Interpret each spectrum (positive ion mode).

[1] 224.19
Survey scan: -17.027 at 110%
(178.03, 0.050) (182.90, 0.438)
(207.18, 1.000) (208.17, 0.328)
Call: Ion formula probably C10H26NO4+. Another ion of the same compound would help confirm this. RT = 1550 s Energy setting: 35.

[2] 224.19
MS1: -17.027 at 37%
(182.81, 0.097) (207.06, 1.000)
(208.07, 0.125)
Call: Reads as siloxane background ion. This scan alone may not settle the call. RT = 1522 s Energy setting: 35.

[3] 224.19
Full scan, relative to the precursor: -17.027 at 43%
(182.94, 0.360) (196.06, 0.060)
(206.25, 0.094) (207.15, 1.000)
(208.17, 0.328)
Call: Reads as siloxane background ion. This scan alone may not settle the call. RT = 1526 s Energy setting: 35.

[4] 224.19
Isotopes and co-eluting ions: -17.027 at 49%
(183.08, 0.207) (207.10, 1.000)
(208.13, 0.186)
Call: Reads as siloxane background ion. This scan alone may not settle the call. RT = 1519 s Energy setting: 35.

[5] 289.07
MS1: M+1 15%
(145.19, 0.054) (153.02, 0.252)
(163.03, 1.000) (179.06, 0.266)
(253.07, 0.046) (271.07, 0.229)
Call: Ion formula probably C15H13O6+. RT = 1568 s Energy setting: 35.

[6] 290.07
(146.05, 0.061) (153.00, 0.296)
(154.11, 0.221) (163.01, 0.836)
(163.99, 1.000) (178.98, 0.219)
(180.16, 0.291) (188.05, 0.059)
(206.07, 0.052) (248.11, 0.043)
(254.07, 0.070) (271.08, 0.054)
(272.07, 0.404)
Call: Ion formula probably C15H13O6+. What was isolated is the M+1 isotope of that ion. RT = 1568 s Energy setting: 35.

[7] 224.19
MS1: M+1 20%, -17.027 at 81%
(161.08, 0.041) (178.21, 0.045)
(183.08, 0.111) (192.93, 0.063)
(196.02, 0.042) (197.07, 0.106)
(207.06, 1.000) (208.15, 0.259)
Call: Ion formula probably C10H26NO4+. Another ion of the same compound would help confirm this. RT = 1548 s Energy setting: 35.

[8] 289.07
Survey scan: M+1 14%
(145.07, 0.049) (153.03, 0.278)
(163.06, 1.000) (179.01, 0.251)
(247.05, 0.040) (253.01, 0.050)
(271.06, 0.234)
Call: Ion formula probably C15H13O6+. This scan alone may not settle the call. RT = 1564 s Energy setting: 35.

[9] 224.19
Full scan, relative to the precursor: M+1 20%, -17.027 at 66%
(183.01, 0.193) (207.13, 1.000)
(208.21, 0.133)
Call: Reads as siloxane background ion. This scan alone may not settle the call. RT = 1517 s Energy setting: 35.

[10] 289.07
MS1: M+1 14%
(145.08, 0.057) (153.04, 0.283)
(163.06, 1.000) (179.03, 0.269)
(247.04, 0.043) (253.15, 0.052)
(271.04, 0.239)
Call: Ion formula probably C15H13O6+. This scan alone may not settle the call. RT = 1569 s Energy setting: 35.

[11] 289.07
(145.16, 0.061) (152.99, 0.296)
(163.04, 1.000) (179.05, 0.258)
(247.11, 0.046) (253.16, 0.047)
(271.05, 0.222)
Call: The ion is C15H13O6+. This scan alone may not settle the call. RT = 1563 s Energy setting: 35.

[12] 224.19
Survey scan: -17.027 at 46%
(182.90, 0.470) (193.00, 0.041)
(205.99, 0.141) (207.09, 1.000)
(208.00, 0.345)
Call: Ion formula probably C10H26NO4+. Another ion of the same compound would help confirm this. RT = 1546 s Energy setting: 35.

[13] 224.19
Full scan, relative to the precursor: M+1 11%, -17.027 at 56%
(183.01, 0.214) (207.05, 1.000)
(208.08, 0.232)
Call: Reads as siloxane background ion. This scan alone may not settle the call. RT = 1524 s Energy setting: 35.

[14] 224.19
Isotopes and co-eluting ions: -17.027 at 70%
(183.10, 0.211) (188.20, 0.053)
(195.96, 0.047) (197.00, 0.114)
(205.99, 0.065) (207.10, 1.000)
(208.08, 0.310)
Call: Ion formula probably C10H26NO4+. Another ion of the same compound would help confirm this. RT = 1538 s Energy setting: 35.

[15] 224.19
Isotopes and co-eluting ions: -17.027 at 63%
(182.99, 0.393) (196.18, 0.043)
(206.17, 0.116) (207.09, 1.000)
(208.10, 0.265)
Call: Ion formula probably C10H26NO4+. Another ion of the same compound would help confirm this. RT = 1544 s Energy setting: 35.

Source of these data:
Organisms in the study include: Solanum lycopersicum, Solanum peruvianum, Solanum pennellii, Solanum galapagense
Mass spectrometer: LTQ-FT (Thermo Fisher Scientific)
Sample metadata: organism: Solanum lycopersicum; tissue: fruit; cultivar: Micro-Tom
Data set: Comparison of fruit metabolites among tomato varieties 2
